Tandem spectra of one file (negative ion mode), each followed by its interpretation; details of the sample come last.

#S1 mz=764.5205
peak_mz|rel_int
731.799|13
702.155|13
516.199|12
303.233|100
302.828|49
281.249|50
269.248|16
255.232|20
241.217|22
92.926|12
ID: Ion formula probably C43H75NO8P-. A better scan would help confirm this. Estimated probability 0.55. Observed at 671 s. CE 30.
Annotated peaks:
- m/z 303.233 C20H31O2-
- m/z 281.249 C18H33O2-
- m/z 269.248 C17H33O2-
- m/z 255.232 C16H31O2-
- m/z 241.217 C15H29O2-

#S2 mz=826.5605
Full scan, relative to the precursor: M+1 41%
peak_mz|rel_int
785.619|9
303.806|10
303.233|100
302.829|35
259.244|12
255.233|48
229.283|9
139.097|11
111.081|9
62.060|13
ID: Probably PC 36:4, C44H80NO8P, as [M+HCOO]-. Estimated probability 0.78. Observed at 701 s. CE 30.
Annotated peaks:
- m/z 303.233 C20H31O2-
- m/z 259.244 C19H31-
- m/z 255.233 C16H31O2-
- m/z 111.081 C7H11O-
- m/z 62.060 C2H8NO-

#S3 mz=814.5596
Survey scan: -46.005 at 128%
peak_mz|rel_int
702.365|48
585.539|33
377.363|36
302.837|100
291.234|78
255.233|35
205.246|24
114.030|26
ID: Ion formula probably C44H81NO10P-. Some main peaks are unassigned, so the spectrum may be mixed. Observed at 694 s. CE 30.

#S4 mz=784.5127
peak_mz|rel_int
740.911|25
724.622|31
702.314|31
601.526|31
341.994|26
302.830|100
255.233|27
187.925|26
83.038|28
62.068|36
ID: Ion formula probably C42H75NO10P-. Some main peaks are unassigned, so the spectrum may be mixed. The spectrum may be mixed. Observed at 647 s. CE 30.

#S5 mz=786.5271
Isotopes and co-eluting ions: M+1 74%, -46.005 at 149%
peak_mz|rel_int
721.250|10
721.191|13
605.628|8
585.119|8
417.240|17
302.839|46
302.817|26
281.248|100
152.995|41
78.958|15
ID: Ion formula probably C42H77NO10P-. Estimated probability 0.77. Observed at 685 s. CE 30.
Annotated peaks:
- m/z 417.240 C21H38O6P-
- m/z 281.248 C18H33O2-
- m/z 152.995 C3H6O5P-

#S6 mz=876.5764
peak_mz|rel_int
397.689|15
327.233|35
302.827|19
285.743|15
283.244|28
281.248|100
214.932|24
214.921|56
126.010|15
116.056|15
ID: Probably PC 40:7, C48H82NO8P, as [M+HCOO]-. Observed at 661 s. CE 30.

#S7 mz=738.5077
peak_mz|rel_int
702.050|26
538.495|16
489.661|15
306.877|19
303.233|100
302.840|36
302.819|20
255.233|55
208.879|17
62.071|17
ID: Lipid PE 36:4 (C41H74NO8P, [M-H]-); chains and positions are not fixed. Observed at 667 s. CE 30.

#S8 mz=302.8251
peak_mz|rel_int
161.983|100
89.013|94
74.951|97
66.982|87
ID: Reads as inorganic or metal-containing ion. Estimated probability 0.65. The spectrum may be mixed. Observed at 669 s. CE 30.

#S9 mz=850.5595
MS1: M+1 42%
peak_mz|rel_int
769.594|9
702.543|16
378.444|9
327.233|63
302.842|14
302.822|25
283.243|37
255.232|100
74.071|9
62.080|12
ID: A weak lead: PC 38:6, C46H80NO8P, [M+HCOO]-. Estimated probability 0.68. Observed at 657 s. CE 30.
Annotated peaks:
- m/z 702.543 C39H77NO7P-
- m/z 327.233 C22H31O2-
- m/z 283.243 C21H31-
- m/z 255.232 C16H31O2-

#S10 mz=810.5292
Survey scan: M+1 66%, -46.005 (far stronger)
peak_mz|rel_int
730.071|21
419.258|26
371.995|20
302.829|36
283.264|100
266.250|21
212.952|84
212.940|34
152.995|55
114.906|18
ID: Ion formula probably C44H77NO10P-. Observed at 693 s. CE 30.

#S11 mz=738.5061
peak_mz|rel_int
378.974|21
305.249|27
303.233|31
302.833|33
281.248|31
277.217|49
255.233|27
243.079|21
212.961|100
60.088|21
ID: Ion formula probably C41H73NO8P-. A better scan would help confirm this. Observed at 657 s. CE 30.

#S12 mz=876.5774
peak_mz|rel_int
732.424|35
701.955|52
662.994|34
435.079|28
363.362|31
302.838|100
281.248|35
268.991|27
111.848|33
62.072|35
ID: Ion formula probably C49H83NO10P-. A better scan would help confirm this. Some main peaks are unassigned, so the spectrum may be mixed. Observed at 672 s. CE 30.

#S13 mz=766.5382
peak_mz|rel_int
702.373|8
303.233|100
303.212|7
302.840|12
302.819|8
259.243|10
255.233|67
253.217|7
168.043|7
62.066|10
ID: Tentatively CCC=CCC=CCC=CCC=CCCCCCCC(=O)OCC(COP(=O)(O)OCCN(C)C)OC(=O)CCCCCCCCCCCCCCC or a related isomer (C43H78NO8P, [M-H]-). Estimated probability 0.52. Observed at 663 s. CE 30.
Annotated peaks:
- m/z 303.233 C20H31O2-
- m/z 303.212 C23H27-
- m/z 259.243 C19H31-
- m/z 255.233 C16H31O2-
- m/z 253.217 C16H29O2-
- m/z 168.043 C4H11NO4P-
Chance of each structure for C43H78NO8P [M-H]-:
- CCCCCC=CCC=CCC=CCC=CCCCC(=O)OC(COC(=O)CCCCCCCCCCCCCCC)COP(=O)(O)OCCN(C)C (0.17)
- CCC=CCC=CCC=CCC=CCCCCCCC(=O)OCC(COP(=O)(O)OCCN(C)C)OC(=O)CCCCCCCCCCCCCCC (0.06)
- not listed (0.77)

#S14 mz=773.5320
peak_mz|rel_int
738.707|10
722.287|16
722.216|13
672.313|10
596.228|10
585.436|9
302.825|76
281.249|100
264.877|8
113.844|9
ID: Ion formula probably C42H78O10P-. A better scan would help confirm this. Some main peaks are unassigned, so the spectrum may be mixed. Observed at 688 s. CE 30.

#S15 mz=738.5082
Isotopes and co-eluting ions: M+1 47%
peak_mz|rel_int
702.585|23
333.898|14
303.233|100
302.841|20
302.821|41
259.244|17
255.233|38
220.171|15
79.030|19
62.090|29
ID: Lipid PE 36:4 (C41H74NO8P, [M-H]-); chains and positions are not fixed. Some main peaks are unassigned, so the spectrum may be mixed. Observed at 698 s. CE 30.

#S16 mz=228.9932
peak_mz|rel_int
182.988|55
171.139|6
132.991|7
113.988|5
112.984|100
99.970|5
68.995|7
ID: Mass differences fit CH2O2 to 182.988. Observed at 695 s. CE 30.

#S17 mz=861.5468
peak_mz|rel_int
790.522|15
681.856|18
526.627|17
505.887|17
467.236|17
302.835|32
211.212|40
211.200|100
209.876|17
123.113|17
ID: Ion formula probably C45H82O13P-. A better scan would help confirm this. Some main peaks are unassigned, so the spectrum may be mixed. Observed at 686 s. CE 30.

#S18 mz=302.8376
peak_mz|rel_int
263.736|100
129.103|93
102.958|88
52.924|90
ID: Reads as inorganic or metal-containing ion. Estimated probability 0.65. The spectrum may be mixed. Observed at 684 s. CE 30.

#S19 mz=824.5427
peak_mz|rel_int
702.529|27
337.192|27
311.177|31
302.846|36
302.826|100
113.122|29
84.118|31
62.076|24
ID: Ion formula probably C43H80NNaO10P-. This ion alone may not settle the call. Some main peaks are unassigned, so the spectrum may be mixed. Observed at 653 s. CE 30.

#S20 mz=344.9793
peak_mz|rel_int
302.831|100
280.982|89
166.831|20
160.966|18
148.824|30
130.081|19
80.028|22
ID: Reads as inorganic or metal-containing ion. Estimated probability 0.65. Observed at 663 s. CE 30.

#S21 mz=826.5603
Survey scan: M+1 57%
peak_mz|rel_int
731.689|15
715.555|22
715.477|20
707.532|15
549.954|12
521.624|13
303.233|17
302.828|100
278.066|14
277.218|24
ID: Ion formula probably C45H81NO10P-. Some main peaks are unassigned, so the spectrum may be mixed. Observed at 649 s. CE 30.

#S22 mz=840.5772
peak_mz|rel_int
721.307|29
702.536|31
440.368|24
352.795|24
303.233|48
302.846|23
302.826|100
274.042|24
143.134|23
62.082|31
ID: Ion formula probably C46H83NO10P-. A better scan would help confirm this. Some main peaks are unassigned, so the spectrum may be mixed. Observed at 698 s. CE 30.

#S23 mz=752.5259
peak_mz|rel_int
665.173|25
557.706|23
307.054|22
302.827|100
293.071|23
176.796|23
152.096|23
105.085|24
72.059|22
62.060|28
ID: Ion formula probably C42H75NO8P-. A better scan would help confirm this. Some main peaks are unassigned, so the spectrum may be mixed. Observed at 696 s. CE 30.

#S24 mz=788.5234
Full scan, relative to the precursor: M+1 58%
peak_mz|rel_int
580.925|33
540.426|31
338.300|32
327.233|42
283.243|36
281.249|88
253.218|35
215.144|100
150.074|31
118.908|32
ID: Likely formula C45H76NO8P ([M-H]-, ion C45H75NO8P-). Observed at 651 s. CE 30.

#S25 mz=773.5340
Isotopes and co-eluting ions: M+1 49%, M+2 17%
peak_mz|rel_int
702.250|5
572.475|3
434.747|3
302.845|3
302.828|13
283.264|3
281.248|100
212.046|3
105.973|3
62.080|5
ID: Likely formula C42H79O10P ([M-H]-, ion C42H78O10P-). Estimated probability 0.87. Observed at 650 s. CE 30.
Annotated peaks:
- m/z 281.248 C18H33O2-

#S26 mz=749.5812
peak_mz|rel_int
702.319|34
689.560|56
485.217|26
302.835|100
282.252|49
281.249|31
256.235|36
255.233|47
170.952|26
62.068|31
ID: Ion formula probably C40H82N2O8P-. Some main peaks are unassigned, so the spectrum may be mixed. The spectrum may be mixed. Observed at 695 s. CE 30.

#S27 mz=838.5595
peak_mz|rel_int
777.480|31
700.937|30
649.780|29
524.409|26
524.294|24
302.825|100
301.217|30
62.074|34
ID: Ion formula probably C46H81NO10P-. Some main peaks are unassigned, so the spectrum may be mixed. Observed at 658 s. CE 30.

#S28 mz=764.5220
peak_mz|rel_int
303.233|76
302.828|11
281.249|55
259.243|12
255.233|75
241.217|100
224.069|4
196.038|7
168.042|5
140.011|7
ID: Likely formula C43H76NO8P ([M-H]-, ion C43H75NO8P-). Class: Glycerophospholipids. Estimated probability 0.87. The spectrum may be mixed. Observed at 702 s. CE 30.
Annotated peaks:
- m/z 303.233 C20H31O2-
- m/z 281.249 C18H33O2-
- m/z 259.243 C19H31-
- m/z 255.233 C16H31O2-
- m/z 241.217 C15H29O2-
- m/z 224.069 C7H15NO5P-
- m/z 196.038 C5H11NO5P-
- m/z 168.042 C4H11NO4P-
- m/z 140.011 C2H7NO4P-

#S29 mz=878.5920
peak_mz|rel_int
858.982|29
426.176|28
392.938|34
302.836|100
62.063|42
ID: Ion formula probably C49H85NO10P-. Some main peaks are unassigned, so the spectrum may be mixed. Observed at 698 s. CE 30.

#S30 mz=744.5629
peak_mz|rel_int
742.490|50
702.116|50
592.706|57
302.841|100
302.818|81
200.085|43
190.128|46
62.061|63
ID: Ion formula probably C41H78NO10-. This ion alone may not settle the call. Some main peaks are unassigned, so the spectrum may be mixed. Observed at 649 s. CE 30.

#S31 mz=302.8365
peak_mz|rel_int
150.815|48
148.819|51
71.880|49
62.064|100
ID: Reads as inorganic or metal-containing ion. Estimated probability 0.65. The spectrum may be mixed. Observed at 655 s. CE 30.

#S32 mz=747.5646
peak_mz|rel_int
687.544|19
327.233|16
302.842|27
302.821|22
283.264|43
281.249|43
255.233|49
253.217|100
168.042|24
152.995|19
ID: Candidate ion formulas, none certain: C40H80N2O8P- 0.17. The spectrum may be mixed. Observed at 702 s. CE 30.

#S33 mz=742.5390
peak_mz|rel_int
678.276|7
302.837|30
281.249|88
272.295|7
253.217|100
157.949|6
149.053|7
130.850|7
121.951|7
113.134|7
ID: Likely formula C41H78NO8P ([M-H]-, ion C41H77NO8P-). Estimated probability 0.84. Observed at 660 s. CE 30.
Annotated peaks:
- m/z 281.249 C18H33O2-
- m/z 272.295 C17H38NO-
- m/z 253.217 C16H29O2-
- m/z 113.134 C8H17-

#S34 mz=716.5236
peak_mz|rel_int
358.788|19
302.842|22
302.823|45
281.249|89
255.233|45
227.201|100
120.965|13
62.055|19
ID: Likely formula C39H76NO8P ([M-H]-, ion C39H75NO8P-). Estimated probability 0.90. Observed at 653 s. CE 30.
Annotated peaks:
- m/z 281.249 C18H33O2-
- m/z 255.233 C16H31O2-
- m/z 227.201 C14H27O2-

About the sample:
Mass spectrometer: Thermo Q Exactive HF-X Orbitrap
Run details: method: data-dependent MS2, negative mode; run type: pooled QC; chromatography: Reversed phase; Thermo Accucore C30 (150 x 2.1mm,2.6um); material: Hep3B Cells
Title: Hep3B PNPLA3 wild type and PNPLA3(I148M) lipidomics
